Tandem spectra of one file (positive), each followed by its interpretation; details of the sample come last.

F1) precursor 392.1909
71.086:12 C5H11+ / 107.049:13 C7H7O+ / 123.044:16 C7H7O2+ / 125.060:9 C7H9O2+ / 135.081:11 C9H11O+ / 137.060:52 C8H9O2+ / 149.024:90 C8H5O3+ / 149.060:20 C9H9O2+ / 151.039:13 C8H7O3+ / 153.055:21 C8H9O3+ /
163.075:31 C10H11O2+ / 167.070:59 C9H11O3+ / 179.070:13 C10H11O3+ / 185.081:100 C9H13O4+ / 193.049:13 C10H9O4+ / 195.102:31 C11H15O3+ / 199.039:12 C12H7O3+ / 203.071:36 C12H11O3+ / 213.112:75 C11H17O4+ / 231.065:93 /
249.076:13 / 273.112:13 C16H17O4+
Tentatively Dihydrosyringin, COc1cc(CCCO)cc(OC)c1OC1OC(CO)C(O)C(O)C1O or a related isomer (C17H26O9, [M+NH4]+). A better scan would help confirm this. Elutes at 95 s.
Ranked candidates for C17H26O9 [M+NH4]+: Dihydrosyringin, COc1cc(CCCO)cc(OC)c1OC1OC(CO)C(O)C(O)C1O: 0.55; none of these: 0.45

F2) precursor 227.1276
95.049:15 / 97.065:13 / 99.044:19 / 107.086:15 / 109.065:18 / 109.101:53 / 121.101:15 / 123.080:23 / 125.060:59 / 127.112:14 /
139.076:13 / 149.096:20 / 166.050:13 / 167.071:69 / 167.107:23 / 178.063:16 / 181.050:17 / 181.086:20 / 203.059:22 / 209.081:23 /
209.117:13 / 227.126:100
Losses from the precursor: H2O to 209.117, C2H6O to 181.086, C2H4O2 to 167.107. Tentative formulas, best first: C12H19O4+ (82% of fragment height). If right, neutral C12H18O4, [M+H]+. If C12H19O4+: peaks explained: 209.117 C12H17O3+, 181.086 C10H13O3+, 167.107 C10H15O2+, 167.071 C9H11O3+, 149.096 C10H13O+, 139.076 C8H11O2+, 127.112 C8H15O+, 125.060 C7H9O2+, 109.101 C8H13+, 109.065 C7H9O+, 107.086 C8H11+, 99.044 C5H7O2+, 97.065 C6H9O+, 95.049 C6H7O+. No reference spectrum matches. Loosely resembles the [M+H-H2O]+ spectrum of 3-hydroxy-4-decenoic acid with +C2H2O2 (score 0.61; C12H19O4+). Elutes at 95 s.

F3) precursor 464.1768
69.034:4 C4H5O+ / 85.029:59 C4H5O2+ / 97.028:21 C5H5O2+ / 99.044:15 C5H7O2+ / 103.039:75 C4H7O3+ / 109.029:18 C6H5O2+ / 127.039:100 C6H7O3+ / 128.043:6 / 145.050:74 C6H9O4+ / 146.053:5 /
163.060:29 C6H11O5+ / 169.049:7 C8H9O4+ / 187.060:8 C8H11O5+ / 203.070:4 C12H11O3+ / 207.066:18 C11H11O4+ / 231.065:18 C13H11O4+ / 247.081:11 C10H15O7+ / 249.076:22 C13H13O5+ / 250.079:5 / 271.081:6 C12H15O7+ /
447.347:5
Tentatively COc1cc(OC2OC(COC(=O)CC(C)(O)CC(=O)O)C(O)C(O)C2O)ccc1O or a related isomer (C19H26O12, [M+NH4]+). Elutes at 96 s.
Ranked candidates for C19H26O12 [M+NH4]+: COc1cc(OC2OC(COC(=O)CC(C)(O)CC(=O)O)C(O)C(O)C2O)ccc1O: 0.28; none of these: 0.72

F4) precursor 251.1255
59.050:1 C3H7O+ / 69.070:2 C5H9+ / 93.070:1 C7H9+ / 97.065:1 C6H9O+ / 99.044:1 C5H7O2+ / 115.075:1 C6H11O2+ / 123.080:1 / 125.060:2 C7H9O2+ / 125.096:1 / 133.101:1 C10H13+ /
143.070:9 C7H11O3+ / 151.112:1 C10H15O+ / 161.081:3 C7H13O4+ loss of C5H7Na / 199.097:1 C10H15O4+ loss of C2H5Na / 217.107:11 / 227.039:1 / 233.117:1 / 251.126:100 C12H20NaO4+ precursor
Tentative composition C12H20NaO4+. Elutes at 96 s.

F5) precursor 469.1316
87.045:8 C4H7O2+ / 93.070:8 C7H9+ / 95.049:9 C6H7O+ / 97.029:9 C5H5O2+ / 123.044:10 C7H7O2+ / 140.068:39 / 155.071:12 C8H11O3+ / 177.055:14 C10H9O3+ / 180.078:9 C10H12O3+• / 181.049:24 C9H9O4+ /
183.066:29 C9H11O4+ / 191.071:14 C11H11O3+ / 192.078:24 C11H12O3+• / 193.122:11 C12H17O2+ / 209.081:34 C11H13O4+ / 235.284:8 / 241.141:12 C11H22NaO4+ / 251.124:64 C12H20NaO4+ / 252.129:10 / 283.152:8 /
407.133:10 C18H24NaO9+ loss of CH2O3 / 469.132:100 C19H26NaO12+ precursor
Tentatively COc1cc(OC2OC(COC(=O)CC(C)(O)CC(=O)O)C(O)C(O)C2O)ccc1O or a related isomer (C19H26O12, [M+Na]+). A better scan would help confirm this. Elutes at 96 s.
Ranked candidates for C19H26O12 [M+Na]+: COc1cc(OC2OC(COC(=O)CC(C)(O)CC(=O)O)C(O)C(O)C2O)ccc1O: 0.29; none of these: 0.71

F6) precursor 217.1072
57.034:10 C3H5O+ / 69.070:42 C5H9+ / 71.050:9 C4H7O+ / 72.081:27 / 79.055:11 C6H7+ / 97.065:23 C6H9O+ / 99.044:80 C5H7O2+ / 115.075:8 C6H11O2+ / 118.086:14 / 123.081:12 /
125.060:16 C7H9O2+ loss of C3H8O3 / 137.096:8 C9H13O+ loss of CH4O4 / 143.070:100 C7H11O3+ loss of C3H6O2 / 144.074:9 / 153.091:6 C9H13O2+ loss of CH2O2 + H2O / 155.107:8 C9H15O2+ loss of CH2O3 / 161.081:20 C7H13O4+ loss of C3H4O / 165.091:19 / 181.086:11 C10H13O3+ loss of 2 H2O / 183.102:55 /
199.097:13 C10H15O4+ loss of H2O / 217.107:36 C10H17O5+ precursor
Likely formula C10H16O5 ([M+H]+, ion C10H17O5+). Elutes at 97 s.

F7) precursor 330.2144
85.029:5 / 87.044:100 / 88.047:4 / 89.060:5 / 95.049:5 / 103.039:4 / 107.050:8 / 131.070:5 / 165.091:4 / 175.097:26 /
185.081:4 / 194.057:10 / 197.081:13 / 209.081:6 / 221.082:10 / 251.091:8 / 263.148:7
Low-mass fragments fit 89.060 C4H9O2+, 87.044 C4H7O2+. Formula: undetermined. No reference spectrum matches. Elutes at 97 s.

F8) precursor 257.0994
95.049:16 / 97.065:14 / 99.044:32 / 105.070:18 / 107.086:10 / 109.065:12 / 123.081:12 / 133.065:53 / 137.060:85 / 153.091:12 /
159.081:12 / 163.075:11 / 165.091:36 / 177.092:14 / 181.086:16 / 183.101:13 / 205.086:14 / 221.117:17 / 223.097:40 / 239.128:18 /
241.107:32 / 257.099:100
Low-mass fragments fit 107.086 C8H11+, 105.070 C8H9+. Formula: undetermined. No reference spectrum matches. Elutes at 97 s.

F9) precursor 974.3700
115.039:9 C5H7O3+ / 133.050:7 C5H9O4+ / 153.055:8 C8H9O3+ / 185.081:100 C9H13O4+ / 186.085:8 / 194.058:7 / 197.081:6 C10H13O4+ / 209.081:23 C11H13O4+ / 227.091:14 C11H15O5+ / 251.092:7 C13H15O5+ /
263.092:4 C14H15O5+ / 281.102:20 C14H17O6+ / 299.113:5 C14H19O7+
Tentative composition C40H64NO26+. Elutes at 99 s.

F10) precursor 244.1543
81.070:38 C6H9+ / 83.049:11 C5H7O+ / 95.049:100 C6H7O+ / 95.085:12 C7H11+ / 99.044:21 C5H7O2+ / 101.060:33 C5H9O2+ / 107.085:19 C8H11+ / 109.065:32 C7H9O+ / 111.080:12 C7H11O+ / 121.101:15 /
123.080:35 / 129.055:12 C6H9O3+ / 141.091:11 C8H13O2+ / 149.096:33 C10H13O+ loss of C2H9NO3 / 153.091:50 C9H13O2+ loss of C3H9NO2 / 163.112:14 C11H15O+ loss of CH7NO3 / 167.107:47 C10H15O2+ loss of C2H7NO2 / 179.107:17 C11H15O2+ loss of CH7NO2 / 191.107:17 C12H15O2+ loss of 2 H2O + NH3 / 197.117:15 C11H17O3+ loss of CH5NO /
207.138:23 / 209.117:41 C12H17O3+ loss of H2O + NH3
Likely formula C12H18O4 ([M+NH4]+, ion C12H22NO4+). Elutes at 100 s.

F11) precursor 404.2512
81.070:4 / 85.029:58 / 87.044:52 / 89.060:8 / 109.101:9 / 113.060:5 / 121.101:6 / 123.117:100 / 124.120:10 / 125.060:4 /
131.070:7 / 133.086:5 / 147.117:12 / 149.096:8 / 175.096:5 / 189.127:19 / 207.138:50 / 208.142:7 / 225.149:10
Low-mass fragments fit 147.117 C11H15+, 123.117 C9H15+, 109.101 C8H13+, 89.060 C4H9O2+, 87.044 C4H7O2+, 85.029 C4H5O2+. Formula: undetermined. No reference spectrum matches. Elutes at 101 s.

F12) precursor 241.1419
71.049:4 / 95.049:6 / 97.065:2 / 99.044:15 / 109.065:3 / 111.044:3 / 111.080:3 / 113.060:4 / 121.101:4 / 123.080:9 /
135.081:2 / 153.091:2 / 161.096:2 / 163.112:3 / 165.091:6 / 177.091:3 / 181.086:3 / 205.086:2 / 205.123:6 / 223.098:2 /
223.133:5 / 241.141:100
Tentative formulas, best first: C13H21O4+ (92% of fragment height). If right, neutral C13H20O4, [M+H]+. If C13H21O4+: assigned ions: 223.133 C13H19O3+, 205.123 C13H17O2+, 181.086 C10H13O3+, 177.091 C11H13O2+, 165.091 C10H13O2+, 163.112 C11H15O+, 161.096 C11H13O+, 153.091 C9H13O2+, 135.081 C9H11O+, 113.060 C6H9O2+, 111.080 C7H11O+, 111.044 C6H7O2+, 109.065 C7H9O+, 99.044 C5H7O2+, 97.065 C6H9O+, 95.049 C6H7O+, 71.049 C4H7O+. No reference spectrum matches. Elutes at 102 s.

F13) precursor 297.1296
71.049:3 C4H7O+ / 89.060:2 C4H9O2+ / 93.070:2 C7H9+ / 95.049:3 C6H7O+ / 97.065:2 C6H9O+ / 99.044:5 C5H7O2+ / 109.065:4 C7H9O+ / 111.044:3 C6H7O2+ / 111.081:2 C7H11O+ / 123.043:2 C7H7O2+ /
123.080:2 / 151.075:2 C9H11O2+ / 155.032:20 C5H8NaO4+ / 165.089:9 C8H14NaO2+ / 177.091:2 C11H13O2+ / 181.049:5 / 181.084:4 C8H14NaO3+ / 239.089:3 C10H16NaO5+ loss of C3H6O / 239.126:5 C11H20NaO4+ loss of C2H2O2 / 279.120:7 C13H20NaO5+ loss of H2O /
279.159:3 / 297.130:100 C13H22NaO6+ precursor
Likely formula C13H22O6 ([M+Na]+, ion C13H22NaO6+). Elutes at 103 s.

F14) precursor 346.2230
71.049:35 C4H7O+ / 93.070:29 C7H9+ / 95.049:40 C6H7O+ / 99.044:60 C5H7O2+ / 107.049:34 C7H7O+ / 109.065:39 C7H9O+ / 123.044:100 C7H7O2+ / 123.080:30 / 125.060:28 C7H9O2+ / 137.060:65 C8H9O2+ /
147.044:28 C9H7O2+ / 149.096:29 C10H13O+ / 153.055:34 C8H9O3+ / 153.091:31 C9H13O2+ / 164.071:56 C9H10NO2+ / 165.091:36 C10H13O2+ / 167.071:47 C9H11O3+ / 181.085:40 C10H13O3+ / 185.081:51 C9H13O4+ / 247.133:42 C15H19O3+ loss of C2H13NO3 /
265.143:87 C15H21O4+ loss of C2H11NO2 / 283.153:42 C15H23O5+ loss of C2H9NO
Tentative composition C17H32NO6+. Elutes at 103 s.

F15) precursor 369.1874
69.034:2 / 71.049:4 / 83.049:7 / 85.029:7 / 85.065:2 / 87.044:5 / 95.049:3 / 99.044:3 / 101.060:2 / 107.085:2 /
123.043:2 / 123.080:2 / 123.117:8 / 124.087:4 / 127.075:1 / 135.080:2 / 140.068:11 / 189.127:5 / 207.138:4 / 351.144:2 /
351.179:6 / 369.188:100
Losses from the precursor: H2O to 351.179. Low-mass fragments fit 123.117 C9H15+, 107.085 C8H11+, 87.044 C4H7O2+, 85.029 C4H5O2+. Formula: undetermined. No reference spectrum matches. Elutes at 103 s.

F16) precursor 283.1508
89.060:2 C4H9O2+ / 93.070:1 C7H9+ / 95.049:3 C6H7O+ / 95.086:1 C7H11+ / 97.065:1 C6H9O+ / 99.044:6 C5H7O2+ / 107.086:1 C8H11+ / 109.065:3 C7H9O+ / 123.080:2 / 125.060:1 C7H9O2+ /
165.091:2 C10H13O2+ / 183.102:1 C10H15O3+ / 187.112:2 C13H15O+ loss of H9NaO4 / 189.091:1 / 205.123:2 C13H17O2+ loss of H7NaO3 / 207.101:2 / 225.110:5 C10H18NaO4+ loss of C3H6O / 229.123:1 / 247.132:3 / 265.142:11 C13H22NaO4+ loss of H2O /
266.145:1 / 283.151:100 C13H24NaO5+ precursor
Likely formula C13H24O5 ([M+Na]+, ion C13H24NaO5+). A better scan would help confirm this. Elutes at 104 s.

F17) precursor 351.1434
87.044:48 C4H7O2+ / 93.070:15 C7H9+ / 95.049:8 C6H7O+ / 99.044:13 C5H7O2+ / 125.096:13 / 167.071:14 C9H11O3+ / 193.086:8 C11H13O3+ / 211.112:13 C15H15O+ / 239.107:42 C16H15O2+ / 255.102:24 C16H15O3+ loss of C2H8O4 /
271.050:18 / 283.096:65 C17H15O4+ loss of CH8O3 / 284.101:13 / 289.059:15 / 293.134:26 / 299.043:14 / 303.122:15 C17H19O5+ loss of CH4O2 / 311.042:8 / 315.122:46 C18H19O5+ loss of 2 H2O / 329.055:14 /
333.133:17 C18H21O6+ loss of H2O / 351.142:100 C18H23O7+ precursor
Tentative composition C18H23O7+. Elutes at 104 s.
Ranked candidates for C18H22O7 [M+H]+: syringylglycerol beta-guaiacyl ether, COc1ccccc1OC(CO)C(O)c1cc(OC)c(O)c(OC)c1: 0.10; COc1cc(C(O)C(O)c2cc(OC)c(O)c(OC)c2)cc(C)c1O: 0.05; none of these: 0.85

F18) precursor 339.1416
69.034:2 C4H5O+ / 83.049:2 C5H7O+ / 85.028:2 C4H5O2+ / 87.044:4 C4H7O2+ / 95.049:4 C6H7O+ / 95.086:4 C7H11+ / 99.044:6 C5H7O2+ / 109.064:3 C7H9O+ / 121.065:2 C8H9O+ / 125.060:2 C7H9O2+ /
125.096:4 / 129.055:2 C6H9O3+ / 139.076:4 C8H11O2+ / 143.107:2 C8H15O2+ / 151.076:2 C9H11O2+ / 153.092:2 C9H13O2+ / 167.069:2 C7H12NaO3+ / 235.094:2 C11H16NaO4+ / 321.131:13 C15H22NaO6+ loss of H2O / 321.168:4 /
322.131:2 / 339.142:100 C15H24NaO7+ precursor
Tentative composition C15H24NaO7+. A better scan would help confirm this. Elutes at 105 s.

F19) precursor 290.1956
95.049:24 C6H7O+ / 99.044:51 C5H7O2+ / 109.065:23 C7H9O+ / 123.044:50 C7H7O2+ / 123.080:35 / 127.076:24 C7H11O2+ / 135.080:22 C9H11O+ / 139.039:100 C7H7O3+ / 147.044:20 C9H7O2+ / 149.097:21 C10H13O+ /
165.092:29 / 167.071:21 / 183.102:99 / 191.107:27 C12H15O2+ loss of C2H13NO3 / 195.102:39 C11H15O3+ loss of C3H13NO2 / 209.117:27 C12H17O3+ loss of C2H11NO2 / 209.154:49 C13H21O2+ loss of CH7NO3 / 227.128:29 C12H19O4+ loss of C2H9NO / 237.112:68 / 243.066:29 /
255.123:43 / 290.196:38 C14H28NO5+ precursor
Tentative composition C14H28NO5+. A better scan would help confirm this. Elutes at 106 s.

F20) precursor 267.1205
93.070:5 C7H9+ / 95.086:5 C7H11+ / 99.044:13 C5H7O2+ / 101.060:6 C5H9O2+ / 107.086:5 C8H11+ / 109.065:10 C7H9O+ / 121.101:6 / 123.080:9 / 125.060:7 C7H9O2+ / 145.101:5 C11H13+ /
149.096:10 C10H13O+ / 167.107:11 C10H15O2+ / 173.096:10 C12H13O+ loss of H7NaO4 / 178.063:7 / 189.128:9 / 191.107:11 C12H15O2+ loss of H5NaO3 / 207.138:6 / 209.117:30 C12H17O3+ loss of H3NaO2 / 231.138:10 / 249.112:8 /
249.149:17 / 267.120:100 C12H20NaO5+ precursor
Likely formula C12H20O5 ([M+Na]+, ion C12H20NaO5+). Elutes at 106 s.

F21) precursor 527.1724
74.097:6 / 89.060:6 C4H9O2+ / 137.060:23 C8H9O2+ / 140.068:100 / 141.072:8 / 151.039:6 C8H7O3+ / 151.075:15 C9H11O2+ / 163.075:7 C10H11O2+ / 175.075:8 C11H11O2+ / 177.055:8 C10H9O3+ /
181.050:8 C9H9O4+ / 185.081:7 C9H13O4+ / 267.120:15 C12H20NaO5+ / 269.136:6 C12H22NaO5+ / 271.096:7 / 281.135:6 C13H22NaO5+ / 283.115:10 C12H20NaO6+ / 283.151:26 C13H24NaO5+ / 299.128:11 C16H20NaO4+ / 303.123:6 C17H19O5+ /
317.138:26 / 527.172:36 C22H32NaO13+ precursor
Tentative composition C22H32NaO13+. Elutes at 106 s.

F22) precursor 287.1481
99.044:4 C5H7O2+ / 107.049:32 C7H7O+ / 135.080:17 C9H11O+ / 163.076:50 / 164.079:6 / 167.070:100 C9H11O3+ / 168.074:10 / 193.086:10 C11H13O3+ loss of C3H10O3 / 195.102:36 C11H15O3+ loss of C3H8O3 / 196.105:5 /
207.138:5 C13H19O2+ loss of CH4O4 / 209.117:4 C12H17O3+ loss of C2H6O3 / 211.097:7 C11H15O4+ loss of C3H8O2 / 213.112:35 C11H17O4+ loss of C3H6O2 / 235.097:5 C13H15O4+ loss of CH8O2 / 253.107:11 C13H17O5+ loss of CH6O / 271.117:4 C13H19O6+ loss of CH4
Likely formula C14H22O6 ([M+H]+, ion C14H23O6+). Elutes at 106 s.
Ranked candidates for C14H22O6 [M+H]+: COc1cc(CCCO)cc(OC)c1OC(CO)CO: 0.14; none of these: 0.86

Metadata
Organism: Homo sapiens
MS platform: Q Exactive
Material: arm skin swab
Extract: ethanol-water (9:1)
Method: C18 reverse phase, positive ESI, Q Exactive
Time: day 0
Tags: SEED, untargeted metabolomics, fecal
